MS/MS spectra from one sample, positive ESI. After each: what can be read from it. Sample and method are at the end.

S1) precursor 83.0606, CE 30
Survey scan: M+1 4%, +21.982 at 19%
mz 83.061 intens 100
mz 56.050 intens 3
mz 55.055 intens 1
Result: Likely formula C4H6N2 ([M+H]+, ion C4H7N2+). A better scan would help confirm this. Eluted at 14.0 min.
Chance of each structure for C4H6N2 [M+H]+: Fomepizole, Cc1cn[nH]c1: 0.31 | 4-methylimidazole, Cc1cnc[nH]1: 0.05 | N-methylpyrazole, Cn1cccn1: 0.03 | 5-methyl-1H-pyrazole, Cc1ccn[nH]1: 0.03 | 1-Methylimidazole, Cn1ccnc1: 0.03 | none of these: 0.55
Fragment ions: m/z 56.050 C3H6N+ (loss of HCN) | m/z 83.061 C4H7N2+ (precursor)

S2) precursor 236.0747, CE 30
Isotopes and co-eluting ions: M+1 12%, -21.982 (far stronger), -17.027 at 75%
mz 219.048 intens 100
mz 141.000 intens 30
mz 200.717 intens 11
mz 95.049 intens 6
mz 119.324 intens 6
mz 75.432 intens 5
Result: Best structure, with high confidence: Diphenylsulfone, O=S(=O)(c1ccccc1)c1ccccc1 (C12H10O2S, [M+NH4]+). Likely class: Benzene and substituted derivatives. Eluted at 14.0 min.
Chance of each structure for C12H10O2S [M+NH4]+: Diphenylsulfone, O=S(=O)(c1ccccc1)c1ccccc1: 0.95 | none of these: 0.05
Fragment ions: m/z 95.049 C6H7O+ | m/z 141.000 C6H5O2S+ from *S(=O)(=O)c1ccccc1 | m/z 219.048 C12H11O2S+ (loss of NH3)

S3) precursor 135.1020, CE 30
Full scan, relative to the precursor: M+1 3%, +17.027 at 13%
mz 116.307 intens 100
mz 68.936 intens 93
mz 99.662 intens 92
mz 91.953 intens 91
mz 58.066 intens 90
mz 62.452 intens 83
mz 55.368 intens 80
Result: Ion formula probably C6H15O3+. Some main peaks are unassigned, so the spectrum may be mixed. Eluted at 14.0 min.

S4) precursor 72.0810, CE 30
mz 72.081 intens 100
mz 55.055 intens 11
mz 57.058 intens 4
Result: The ion is C4H10N+. Eluted at 14.0 min.
Fragment ions: m/z 55.055 C4H7+ (loss of NH3) | m/z 72.081 C4H10N+ (precursor)

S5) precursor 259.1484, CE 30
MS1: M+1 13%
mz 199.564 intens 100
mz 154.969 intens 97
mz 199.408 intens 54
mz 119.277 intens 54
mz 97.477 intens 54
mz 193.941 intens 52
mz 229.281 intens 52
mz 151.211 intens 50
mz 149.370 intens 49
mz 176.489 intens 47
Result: Likely inorganic or metal-containing ion. A better scan would help confirm this. Eluted at 14.1 min.

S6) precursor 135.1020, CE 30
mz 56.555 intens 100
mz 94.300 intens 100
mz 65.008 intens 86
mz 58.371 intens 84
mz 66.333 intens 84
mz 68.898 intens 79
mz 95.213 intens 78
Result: The ion is C6H15O3+. A better scan would help confirm this. Some main peaks are unassigned, so the spectrum may be mixed. Eluted at 14.1 min.

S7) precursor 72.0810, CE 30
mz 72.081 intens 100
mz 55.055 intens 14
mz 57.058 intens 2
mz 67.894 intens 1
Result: The ion is C4H10N+. Eluted at 14.1 min.
Fragment ions: m/z 55.055 C4H7+ (loss of NH3) | m/z 72.081 C4H10N+ (precursor)

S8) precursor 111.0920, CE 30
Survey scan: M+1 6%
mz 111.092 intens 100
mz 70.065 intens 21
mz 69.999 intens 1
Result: The ion is C6H11N2+. A better scan would help confirm this. Eluted at 14.1 min.
Fragment ions: m/z 70.065 C4H8N+ (loss of C2H3N) | m/z 111.092 C6H11N2+ (precursor)

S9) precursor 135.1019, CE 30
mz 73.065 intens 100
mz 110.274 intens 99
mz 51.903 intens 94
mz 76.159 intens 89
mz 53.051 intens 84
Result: Likely formula C6H14O3 ([M+H]+, ion C6H15O3+). Some main peaks are unassigned, so the spectrum may be mixed. Eluted at 14.2 min.

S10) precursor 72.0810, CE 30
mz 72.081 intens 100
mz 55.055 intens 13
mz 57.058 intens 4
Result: Likely formula C4H9N ([M+H]+, ion C4H10N+). Eluted at 14.2 min.
Chance of each structure: Pyrrolidine, C1CCNC1 as [M+H]+: 0.25 | 1-amino-2-methylpropan-2-ol, CC(C)(O)CN as [M+H-H2O]+: 0.05 | none of these: 0.70
Fragment ions: m/z 55.055 C4H7+ (loss of NH3) | m/z 72.081 C4H10N+ (precursor)

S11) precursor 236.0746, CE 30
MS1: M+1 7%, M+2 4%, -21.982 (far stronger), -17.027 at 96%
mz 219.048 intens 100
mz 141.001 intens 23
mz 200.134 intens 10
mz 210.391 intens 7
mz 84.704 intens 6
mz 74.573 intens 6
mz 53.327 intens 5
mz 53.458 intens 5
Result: The ion is C12H14NO2S+. Eluted at 14.2 min.
Fragment ions: m/z 141.001 C6H5O2S+ (loss of C6H9N) | m/z 219.048 C12H11O2S+ (loss of NH3)

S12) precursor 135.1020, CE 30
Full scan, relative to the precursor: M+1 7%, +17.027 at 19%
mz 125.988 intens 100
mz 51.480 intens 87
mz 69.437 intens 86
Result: The ion is C6H15O3+. A better scan would help confirm this. Some main peaks are unassigned, so the spectrum may be mixed. Eluted at 14.2 min.

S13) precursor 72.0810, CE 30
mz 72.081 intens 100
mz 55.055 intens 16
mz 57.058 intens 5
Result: The ion is C4H10N+. Eluted at 14.2 min.
Fragment ions: m/z 55.055 C4H7+ (loss of NH3) | m/z 72.081 C4H10N+ (precursor)

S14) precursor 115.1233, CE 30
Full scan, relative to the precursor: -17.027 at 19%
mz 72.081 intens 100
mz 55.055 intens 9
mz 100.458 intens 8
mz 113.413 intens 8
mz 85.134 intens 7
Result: Likely formula C6H14N2 ([M+H]+, ion C6H15N2+). Eluted at 14.2 min.
Fragment ions: m/z 55.055 C4H7+ (loss of C2H8N2) | m/z 72.081 C4H10N+ (loss of C2H5N)

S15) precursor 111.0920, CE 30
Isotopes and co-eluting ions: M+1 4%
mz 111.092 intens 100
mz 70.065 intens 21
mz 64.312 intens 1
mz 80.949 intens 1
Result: The ion is C6H11N2+. A better scan would help confirm this. Eluted at 14.2 min.
Fragment ions: m/z 70.065 C4H8N+ (loss of C2H3N) | m/z 111.092 C6H11N2+ (precursor)

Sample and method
Species: Homo sapiens
Instrument: Thermo Q Exactive Plus Orbitrap
Sample metadata: material: jejunum lumen supernatant; time: time point 7; method: HILIC, positive mode; factor: Time point 7
Title: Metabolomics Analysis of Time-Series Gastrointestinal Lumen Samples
